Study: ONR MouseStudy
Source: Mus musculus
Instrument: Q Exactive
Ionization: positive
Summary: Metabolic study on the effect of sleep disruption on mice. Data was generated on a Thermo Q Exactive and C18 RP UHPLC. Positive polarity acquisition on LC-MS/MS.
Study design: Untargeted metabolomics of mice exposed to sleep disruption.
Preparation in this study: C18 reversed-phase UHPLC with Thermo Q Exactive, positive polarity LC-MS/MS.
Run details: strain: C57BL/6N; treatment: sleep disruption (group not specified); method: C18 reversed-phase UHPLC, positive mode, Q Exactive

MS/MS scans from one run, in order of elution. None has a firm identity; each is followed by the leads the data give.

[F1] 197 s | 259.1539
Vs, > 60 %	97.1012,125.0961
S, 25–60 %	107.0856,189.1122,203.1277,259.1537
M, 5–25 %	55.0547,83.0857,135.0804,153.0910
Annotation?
Likely formula C13H22O5 ([M+H]+, ion C13H23O5+). Likely class: Fatty Acyls.
Candidates for C13H22O5 [M+H]+, with the chance of each: COC(=O)CCCCCCCC(=O)OCC1CO1 (in silico): 0.05; 9-[(3-methyloxiran-2-yl)methoxy]-9-oxononanoic acid, CC1OC1COC(=O)CCCCCCCC(=O)O: 0.04; 10-(oxiran-2-ylmethoxy)-10-oxodecanoic acid, O=C(O)CCCCCCCCC(=O)OCC1CO1: 0.03; other: 0.88
Fragment ions: 55.0547 C4H7+; 83.0857 C6H11+; 97.1012 C7H13+; 107.0856 C8H11+; 125.0961 C8H13O+; 135.0804 C9H11O+; 153.0910 C9H13O2+; 189.1122 C9H17O4+ (loss of C4H6O); 203.1277 C10H19O4+ (loss of C3H4O); 259.1537 C13H23O5+ precursor

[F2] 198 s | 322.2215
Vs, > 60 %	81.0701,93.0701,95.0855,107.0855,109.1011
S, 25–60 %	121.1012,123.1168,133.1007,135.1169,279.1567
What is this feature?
Ion formula probably C15H32NO6+. This spectrum alone may not be enough to confirm it.
Fragment ions: 81.0701 C6H9+; 93.0701 C7H9+; 95.0855 C7H11+; 107.0855 C8H11+; 109.1011 C8H13+; 123.1168 C9H15+; 133.1007 C10H13+; 135.1169 C10H15+

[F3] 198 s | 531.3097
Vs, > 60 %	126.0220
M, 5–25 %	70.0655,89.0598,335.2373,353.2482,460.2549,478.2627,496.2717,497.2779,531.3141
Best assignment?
Ion formula probably C26H47N2O7S+. Likely class: Steroids and steroid derivatives.
Candidates for C26H43NO7S [M+NH4]+, with the chance of each: CC(CCC(=O)NCCS(=O)(=O)O)C1CCC2C3C(=O)C(O)C4CC(O)CCC4(C)C3CCC12C (in silico): 0.14; other: 0.86
Fragment ions: 70.0655 C4H8N+; 126.0220 C2H8NO3S+; 478.2627 C26H40NO5S+ (loss of 2 H2O + NH3); 496.2717 C26H42NO6S+ (loss of H2O + NH3); 531.3141 C26H47N2O7S+ precursor

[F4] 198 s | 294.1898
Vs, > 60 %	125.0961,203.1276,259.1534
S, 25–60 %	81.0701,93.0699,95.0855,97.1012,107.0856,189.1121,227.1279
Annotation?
Likely the lipid MG 10:1;O2 (C13H24O6, [M+NH4]+).
Fragment ions: 81.0701 C6H9+; 93.0699 C7H9+; 95.0855 C7H11+; 97.1012 C7H13+; 107.0856 C8H11+; 125.0961 C8H13O+; 189.1121 C9H17O4+; 203.1276 C10H19O4+ (loss of C3H9NO2); 227.1279 C12H19O4+ (loss of CH9NO2); 259.1534 C13H23O5+ (loss of H2O + NH3)

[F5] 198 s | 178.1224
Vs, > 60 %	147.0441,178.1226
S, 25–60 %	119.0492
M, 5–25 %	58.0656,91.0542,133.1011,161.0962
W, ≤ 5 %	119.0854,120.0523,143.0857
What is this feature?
Likely formula C11H16NO ([M]+, ion C11H16NO+).
Candidates for C11H16NO [M]+, with the chance of each: (2-formylphenyl)methyl-trimethylazanium, C[N+](C)(C)Cc1ccccc1C=O: 0.31; trimethyl(phenacyl)azanium, C[N+](C)(C)CC(=O)c1ccccc1: 0.18; (3-formylphenyl)methyl-trimethylazanium, C[N+](C)(C)Cc1cccc(C=O)c1: 0.11; other: 0.40
Fragment ions: 58.0656 C3H8N+; 91.0542 C7H7+ (loss of C4H9NO); 119.0492 C8H7O+ (loss of C3H9N); 133.1011 C10H13+ (loss of CH3NO); 161.0962 C11H13O+ (loss of NH3); 178.1226 C11H16NO+ precursor

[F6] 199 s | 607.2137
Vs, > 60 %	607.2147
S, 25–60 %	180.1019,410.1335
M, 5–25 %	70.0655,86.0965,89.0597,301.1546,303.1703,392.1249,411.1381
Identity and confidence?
By mass alone: 89.0597 C4H9O2+, 86.0965 C5H12N+, 70.0655 C4H8N+. Formula: undetermined. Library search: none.

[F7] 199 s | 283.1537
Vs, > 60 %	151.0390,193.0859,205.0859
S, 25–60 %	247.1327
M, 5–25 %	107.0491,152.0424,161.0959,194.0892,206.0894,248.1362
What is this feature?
Likely formula C15H22O5 ([M+H]+, ion C15H23O5+).
Fragment ions: 107.0491 C7H7O+; 151.0390 C8H7O3+; 161.0959 C11H13O+; 193.0859 C11H13O3+ (loss of C4H10O2); 205.0859 C12H13O3+ (loss of C3H10O2); 247.1327 C15H19O3+ (loss of 2 H2O)

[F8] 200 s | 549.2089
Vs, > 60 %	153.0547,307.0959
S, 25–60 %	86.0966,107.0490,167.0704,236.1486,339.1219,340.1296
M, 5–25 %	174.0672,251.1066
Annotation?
By mass alone: 153.0547 C8H9O3+, 86.0966 C5H12N+. Formula: undetermined. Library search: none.
